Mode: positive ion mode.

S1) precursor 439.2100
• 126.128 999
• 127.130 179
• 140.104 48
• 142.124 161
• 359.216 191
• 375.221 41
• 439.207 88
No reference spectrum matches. No confident formula. Low-mass fragments fit 142.124 C8H16NO+, 126.128 C8H16N+. Retention time: 0.3 min.

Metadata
Source given for the study: animalia
Acquired on: maXis
Preparation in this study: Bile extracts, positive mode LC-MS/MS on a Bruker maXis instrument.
Material: bile
Method: positive mode LC-MS/MS, maXis
Study: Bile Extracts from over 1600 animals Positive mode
